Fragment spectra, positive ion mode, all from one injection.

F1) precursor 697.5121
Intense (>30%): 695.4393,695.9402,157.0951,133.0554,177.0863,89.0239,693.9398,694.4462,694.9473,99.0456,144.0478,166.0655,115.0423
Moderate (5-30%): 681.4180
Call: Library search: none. No formula scored well. Fragments with one fitting formula: 89.0239 C3H5O3+. Elutes at 5.5 min.

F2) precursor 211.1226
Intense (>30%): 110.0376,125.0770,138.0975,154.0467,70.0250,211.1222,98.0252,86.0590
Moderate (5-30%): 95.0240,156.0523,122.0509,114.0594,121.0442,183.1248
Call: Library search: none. No formula scored well. Elutes at 4.4 min.

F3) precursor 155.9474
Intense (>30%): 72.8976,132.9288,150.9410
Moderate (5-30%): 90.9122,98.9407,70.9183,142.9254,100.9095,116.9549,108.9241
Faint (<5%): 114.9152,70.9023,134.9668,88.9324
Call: Reads as inorganic or metal-containing ion. Estimated probability 0.80. Elutes at 9.5 min.

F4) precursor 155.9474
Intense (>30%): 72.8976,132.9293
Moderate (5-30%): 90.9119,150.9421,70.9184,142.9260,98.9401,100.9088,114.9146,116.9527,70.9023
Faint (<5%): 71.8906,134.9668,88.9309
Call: Reads as inorganic or metal-containing ion. Estimated probability 0.80. Elutes at 9.5 min.

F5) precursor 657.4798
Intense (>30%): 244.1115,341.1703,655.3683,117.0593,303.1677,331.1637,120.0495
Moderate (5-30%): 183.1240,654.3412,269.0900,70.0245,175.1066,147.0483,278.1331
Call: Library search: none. No formula scored well. Elutes at 4.7 min.

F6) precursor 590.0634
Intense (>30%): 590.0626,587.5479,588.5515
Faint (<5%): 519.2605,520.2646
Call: Reads as inorganic or metal-containing ion. Estimated probability 0.80. Elutes at 7.4 min.

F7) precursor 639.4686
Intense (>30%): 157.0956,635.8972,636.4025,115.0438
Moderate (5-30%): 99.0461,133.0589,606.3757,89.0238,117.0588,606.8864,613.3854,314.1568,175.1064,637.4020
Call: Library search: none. No formula scored well. Fragments with one fitting formula: 89.0238 C3H5O3+. Elutes at 5.3 min.

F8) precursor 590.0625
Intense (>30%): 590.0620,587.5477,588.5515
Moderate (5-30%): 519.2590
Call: Reads as inorganic or metal-containing ion. A better scan would help confirm this. Estimated probability 0.78. Elutes at 7.3 min.

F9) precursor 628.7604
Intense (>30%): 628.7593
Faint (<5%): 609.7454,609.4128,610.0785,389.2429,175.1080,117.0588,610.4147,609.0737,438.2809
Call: Reads as inorganic or metal-containing ion. A better scan would help confirm this. Estimated probability 0.78. Elutes at 7.7 min.

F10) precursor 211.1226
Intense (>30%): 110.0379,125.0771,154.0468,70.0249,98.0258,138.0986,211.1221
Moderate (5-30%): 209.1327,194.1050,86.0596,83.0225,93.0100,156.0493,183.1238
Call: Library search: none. No formula scored well. Elutes at 4.3 min.

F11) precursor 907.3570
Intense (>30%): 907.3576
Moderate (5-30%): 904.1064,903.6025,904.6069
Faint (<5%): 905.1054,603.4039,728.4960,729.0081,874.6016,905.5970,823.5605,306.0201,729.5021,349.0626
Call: Ion formula probably C42H60NaO20+. A better scan would help confirm this. Elutes at 6.6 min.

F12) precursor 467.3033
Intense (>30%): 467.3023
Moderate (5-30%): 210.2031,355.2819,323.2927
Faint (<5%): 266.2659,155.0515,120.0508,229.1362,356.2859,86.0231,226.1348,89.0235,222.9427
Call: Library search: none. No formula scored well. Fragments with one fitting formula: 89.0235 C3H5O3+, 86.0231 C3H4NO2+. Elutes at 5.4 min.

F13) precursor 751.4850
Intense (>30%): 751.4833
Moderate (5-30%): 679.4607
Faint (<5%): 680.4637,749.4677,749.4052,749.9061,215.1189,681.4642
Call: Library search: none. Candidate ion formulas, none certain: C42H73O7P2+, score 0.12. Elutes at 4.8 min.

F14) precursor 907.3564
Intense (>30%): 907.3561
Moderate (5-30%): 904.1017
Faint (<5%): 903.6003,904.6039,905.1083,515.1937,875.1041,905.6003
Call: Ion formula probably C42H60NaO20+. A better scan would help confirm this. Elutes at 6.6 min.

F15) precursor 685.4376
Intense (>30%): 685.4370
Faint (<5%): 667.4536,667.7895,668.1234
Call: Composition C42H63NaO4P+; not identified further. This ion alone may not settle the call. Elutes at 8.3 min.

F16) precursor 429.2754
Intense (>30%): 429.2749 [C25H37N2O4+ (precursor)]
Moderate (5-30%): 387.2264 [C22H31N2O4+ (loss of C3H6)]
Faint (<5%): 388.2292,110.0385,269.0912,129.0720,70.0253
Call: Ion formula probably C25H37N2O4+. Estimated probability 0.60. Elutes at 4.4 min.

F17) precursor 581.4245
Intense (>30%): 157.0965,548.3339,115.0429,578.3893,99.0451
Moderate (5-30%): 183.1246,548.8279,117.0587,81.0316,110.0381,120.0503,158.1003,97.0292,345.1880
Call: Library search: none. No formula scored well. Elutes at 5.1 min.

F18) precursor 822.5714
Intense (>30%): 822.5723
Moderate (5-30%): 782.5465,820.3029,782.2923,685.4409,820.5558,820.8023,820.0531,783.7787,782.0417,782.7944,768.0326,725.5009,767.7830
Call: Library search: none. No formula scored well. Elutes at 9.1 min.

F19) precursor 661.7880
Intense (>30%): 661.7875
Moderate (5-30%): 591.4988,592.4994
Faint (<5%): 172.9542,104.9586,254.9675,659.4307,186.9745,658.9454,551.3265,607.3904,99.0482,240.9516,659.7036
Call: Reads as inorganic or metal-containing ion. A better scan would help confirm this. Estimated probability 0.56. Elutes at 9.1 min.

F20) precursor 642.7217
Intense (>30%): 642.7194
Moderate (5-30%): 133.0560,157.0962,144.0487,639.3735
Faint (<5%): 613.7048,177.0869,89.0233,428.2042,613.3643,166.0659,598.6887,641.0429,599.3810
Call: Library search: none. No formula scored well. Fragments with one fitting formula: 166.0659 C12H8N+, 89.0233 C3H5O3+. Elutes at 5.2 min.

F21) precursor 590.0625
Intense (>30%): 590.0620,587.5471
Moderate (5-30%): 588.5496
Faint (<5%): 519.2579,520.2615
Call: Reads as inorganic or metal-containing ion. A better scan would help confirm this. Estimated probability 0.78. Elutes at 7.4 min.

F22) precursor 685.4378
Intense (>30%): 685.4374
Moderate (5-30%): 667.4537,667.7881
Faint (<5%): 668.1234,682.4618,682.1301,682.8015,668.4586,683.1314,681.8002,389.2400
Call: Composition C42H63NaO4P+; not identified further. This ion alone may not settle the call. Elutes at 8.2 min.

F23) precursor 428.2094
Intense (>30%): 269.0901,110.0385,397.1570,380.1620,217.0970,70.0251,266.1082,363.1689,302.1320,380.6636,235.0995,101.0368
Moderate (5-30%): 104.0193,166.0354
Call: Reads as calcium adduct ion (CaC17H39NO6Cl+). Estimated probability 0.59. Elutes at 9.5 min.

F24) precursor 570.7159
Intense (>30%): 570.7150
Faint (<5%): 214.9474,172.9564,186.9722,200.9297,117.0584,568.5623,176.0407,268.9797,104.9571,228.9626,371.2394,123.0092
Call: Reads as inorganic or metal-containing ion. Estimated probability 0.80. Elutes at 7.2 min.

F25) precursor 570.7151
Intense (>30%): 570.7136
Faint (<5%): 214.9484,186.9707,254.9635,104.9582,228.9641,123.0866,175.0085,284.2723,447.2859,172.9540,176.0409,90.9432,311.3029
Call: Reads as inorganic or metal-containing ion. Estimated probability 0.80. Elutes at 7.3 min.

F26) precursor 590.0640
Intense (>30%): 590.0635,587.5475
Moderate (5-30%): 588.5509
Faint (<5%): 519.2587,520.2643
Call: Reads as inorganic or metal-containing ion. Estimated probability 0.80. Elutes at 7.4 min.

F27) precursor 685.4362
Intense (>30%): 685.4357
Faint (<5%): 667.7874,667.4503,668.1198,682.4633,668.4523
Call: Composition C42H63NaO4P+; not identified further. This ion alone may not settle the call. Elutes at 8.3 min.

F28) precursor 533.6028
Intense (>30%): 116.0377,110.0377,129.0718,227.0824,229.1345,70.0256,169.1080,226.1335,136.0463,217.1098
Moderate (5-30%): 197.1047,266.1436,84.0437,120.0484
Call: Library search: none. No formula scored well. Fragments with one fitting formula: 169.1080 C7H13N4O+, 84.0437 C4H6NO+. Commonly read as 84.0437 (glutamate or glutamine fragment), though other structures fit. Elutes at 4.4 min.

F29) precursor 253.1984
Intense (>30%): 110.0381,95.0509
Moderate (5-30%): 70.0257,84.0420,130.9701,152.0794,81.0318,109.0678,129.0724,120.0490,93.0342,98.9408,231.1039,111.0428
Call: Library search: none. No formula scored well. Elutes at 4.3 min.

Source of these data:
Sample origin: Paenibacillus
Mass spectrometer: impact HD
Preparation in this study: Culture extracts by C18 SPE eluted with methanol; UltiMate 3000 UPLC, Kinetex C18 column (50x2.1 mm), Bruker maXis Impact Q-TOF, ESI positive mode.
Medium: BHI
Material: bacterial culture extract
Treatment: no additive
Time: 48 h
Study: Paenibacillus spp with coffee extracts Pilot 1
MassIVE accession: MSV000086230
